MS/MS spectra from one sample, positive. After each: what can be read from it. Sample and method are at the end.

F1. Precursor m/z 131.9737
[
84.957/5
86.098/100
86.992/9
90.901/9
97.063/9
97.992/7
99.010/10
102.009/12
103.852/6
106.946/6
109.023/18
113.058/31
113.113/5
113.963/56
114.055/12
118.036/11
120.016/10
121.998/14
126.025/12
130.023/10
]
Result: Neutral losses: H2O to 113.963. RT = 31 s

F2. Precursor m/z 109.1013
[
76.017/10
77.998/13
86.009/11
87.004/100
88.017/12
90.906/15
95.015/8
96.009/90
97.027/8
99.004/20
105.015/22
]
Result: Ion formula probably C8H13+. Possibly formed in the source. Some main peaks are unassigned, so the spectrum may be mixed. RT = 186 s

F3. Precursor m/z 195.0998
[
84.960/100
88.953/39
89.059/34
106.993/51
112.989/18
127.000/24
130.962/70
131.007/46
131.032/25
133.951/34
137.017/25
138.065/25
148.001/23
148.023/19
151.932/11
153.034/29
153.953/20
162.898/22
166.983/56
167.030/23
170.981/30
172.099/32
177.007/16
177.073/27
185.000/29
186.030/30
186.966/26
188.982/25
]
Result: Ion formula probably C9H16NaO3+. Another ion of the same compound would help confirm this. Some main peaks are unassigned, so the spectrum may be mixed. RT = 63 s

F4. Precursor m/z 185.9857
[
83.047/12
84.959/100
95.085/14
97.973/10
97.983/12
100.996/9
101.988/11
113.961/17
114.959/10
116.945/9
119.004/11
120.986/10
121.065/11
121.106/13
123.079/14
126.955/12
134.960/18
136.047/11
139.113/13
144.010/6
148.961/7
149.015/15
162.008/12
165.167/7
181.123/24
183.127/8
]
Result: Unassigned. RT = 216 s

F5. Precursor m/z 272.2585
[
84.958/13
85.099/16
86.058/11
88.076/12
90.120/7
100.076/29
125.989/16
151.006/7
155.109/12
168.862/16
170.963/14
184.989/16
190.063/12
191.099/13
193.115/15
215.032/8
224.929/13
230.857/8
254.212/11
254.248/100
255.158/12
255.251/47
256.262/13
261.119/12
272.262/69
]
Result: Neutral losses: H2O to 254.248. RT = 367 s

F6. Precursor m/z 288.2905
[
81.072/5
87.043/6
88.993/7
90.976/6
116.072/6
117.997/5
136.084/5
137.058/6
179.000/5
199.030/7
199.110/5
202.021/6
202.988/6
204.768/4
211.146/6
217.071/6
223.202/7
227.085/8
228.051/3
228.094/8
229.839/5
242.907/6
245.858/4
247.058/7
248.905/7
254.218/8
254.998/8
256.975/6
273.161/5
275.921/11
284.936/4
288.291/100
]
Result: Ion formula probably C17H38NO2+. RT = 374 s

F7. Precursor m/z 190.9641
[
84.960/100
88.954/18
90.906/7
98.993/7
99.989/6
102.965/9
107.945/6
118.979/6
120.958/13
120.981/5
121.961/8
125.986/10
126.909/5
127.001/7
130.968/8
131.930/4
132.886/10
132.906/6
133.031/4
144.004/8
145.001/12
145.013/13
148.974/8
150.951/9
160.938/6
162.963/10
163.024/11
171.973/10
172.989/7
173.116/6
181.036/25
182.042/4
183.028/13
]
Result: Reads as inorganic or metal-containing ion. RT = 63 s

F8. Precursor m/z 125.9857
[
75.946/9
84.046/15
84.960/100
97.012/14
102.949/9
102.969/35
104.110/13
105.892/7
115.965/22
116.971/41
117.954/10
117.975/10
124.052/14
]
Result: Reads as inorganic or metal-containing ion. RT = 460 s

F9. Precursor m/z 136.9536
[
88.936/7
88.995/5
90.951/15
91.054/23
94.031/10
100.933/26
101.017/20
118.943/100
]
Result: Reads as inorganic or metal-containing ion. RT = 31 s

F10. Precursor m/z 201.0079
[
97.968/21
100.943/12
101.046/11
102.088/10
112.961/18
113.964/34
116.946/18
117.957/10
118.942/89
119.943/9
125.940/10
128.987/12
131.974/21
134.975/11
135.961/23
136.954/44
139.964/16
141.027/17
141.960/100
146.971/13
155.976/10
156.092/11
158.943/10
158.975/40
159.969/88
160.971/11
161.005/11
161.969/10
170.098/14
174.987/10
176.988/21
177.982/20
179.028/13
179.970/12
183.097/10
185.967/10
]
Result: Reads as inorganic or metal-containing ion. RT = 93 s

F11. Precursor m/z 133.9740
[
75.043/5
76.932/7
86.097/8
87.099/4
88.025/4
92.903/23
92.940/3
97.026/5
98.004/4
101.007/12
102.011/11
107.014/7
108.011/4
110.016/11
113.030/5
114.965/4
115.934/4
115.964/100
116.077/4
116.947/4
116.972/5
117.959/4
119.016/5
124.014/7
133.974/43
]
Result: Neutral losses: H2O to 115.964. RT = 460 s

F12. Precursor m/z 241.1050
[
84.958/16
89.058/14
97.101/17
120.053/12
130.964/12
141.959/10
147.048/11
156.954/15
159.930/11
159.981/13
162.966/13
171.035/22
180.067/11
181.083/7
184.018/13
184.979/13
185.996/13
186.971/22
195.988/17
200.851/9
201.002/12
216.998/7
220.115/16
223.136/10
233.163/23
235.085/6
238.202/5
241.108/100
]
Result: Neutral losses: C2H4O2 to 181.083. RT = 293 s

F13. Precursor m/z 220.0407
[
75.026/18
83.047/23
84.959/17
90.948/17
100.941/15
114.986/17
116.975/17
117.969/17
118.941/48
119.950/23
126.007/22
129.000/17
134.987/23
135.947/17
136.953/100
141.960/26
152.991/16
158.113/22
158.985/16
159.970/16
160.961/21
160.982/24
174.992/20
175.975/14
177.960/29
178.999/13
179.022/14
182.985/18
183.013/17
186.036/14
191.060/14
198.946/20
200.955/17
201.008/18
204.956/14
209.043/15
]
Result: Reads as inorganic or metal-containing ion. RT = 78 s

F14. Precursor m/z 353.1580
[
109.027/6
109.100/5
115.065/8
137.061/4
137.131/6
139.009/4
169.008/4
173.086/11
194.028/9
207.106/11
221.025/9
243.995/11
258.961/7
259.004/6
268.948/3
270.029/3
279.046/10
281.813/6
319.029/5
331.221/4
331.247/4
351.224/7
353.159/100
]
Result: Ion formula probably C16H26NaO7+. Another ion of the same compound would help confirm this. RT = 347 s

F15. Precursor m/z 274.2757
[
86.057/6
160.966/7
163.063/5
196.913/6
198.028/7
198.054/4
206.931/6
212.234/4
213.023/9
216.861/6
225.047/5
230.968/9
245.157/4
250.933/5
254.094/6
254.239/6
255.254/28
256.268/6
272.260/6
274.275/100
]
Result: Ion formula probably C16H36NO2+. This scan alone may not settle the call. RT = 365 s

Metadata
Acquired on: maXis 4G
Study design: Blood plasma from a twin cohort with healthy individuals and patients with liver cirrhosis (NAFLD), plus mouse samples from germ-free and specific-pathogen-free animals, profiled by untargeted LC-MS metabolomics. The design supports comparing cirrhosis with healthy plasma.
Run type: blank
Study: Nobel twin study blood plasma
